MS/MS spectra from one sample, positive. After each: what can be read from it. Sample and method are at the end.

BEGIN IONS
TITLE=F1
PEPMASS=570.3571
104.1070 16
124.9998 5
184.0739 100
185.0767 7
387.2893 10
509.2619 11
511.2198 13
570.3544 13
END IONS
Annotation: Probably LPC 22:5, C30H52NO7P, as [M+H]+. Confidence 0.86. tR 6.7 min.
Peaks:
104.1070 C5H14NO+
124.9998 C2H6O4P+
184.0739 C5H15NO4P+
387.2893 C25H39O3+

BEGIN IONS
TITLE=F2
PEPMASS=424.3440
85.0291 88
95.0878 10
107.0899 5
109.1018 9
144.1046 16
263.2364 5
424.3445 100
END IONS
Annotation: The ion is C25H46NO4+. Likely class: Fatty Acyls. This scan alone may not settle the call. Confidence 0.98. tR 6.8 min.
Peaks:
85.0291 C4H5O2+
109.1018 C8H13+
424.3445 C25H46NO4+ (precursor)

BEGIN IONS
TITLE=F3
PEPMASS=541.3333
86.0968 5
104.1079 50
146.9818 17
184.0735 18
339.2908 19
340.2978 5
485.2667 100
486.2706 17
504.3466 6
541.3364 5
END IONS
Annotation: Low-mass fragments fit 104.1079 C5H14NO+, 86.0968 C5H12N+. tR 6.9 min.

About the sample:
Source given for the study: food metagenome
Acquired on: maXis
Preparation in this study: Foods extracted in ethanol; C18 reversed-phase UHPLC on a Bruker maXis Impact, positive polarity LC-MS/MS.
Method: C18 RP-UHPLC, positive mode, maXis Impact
Material: food
Extract: ethanol
Dose: 10x dilution
Title: FOOD Project - Plate 1
Tags: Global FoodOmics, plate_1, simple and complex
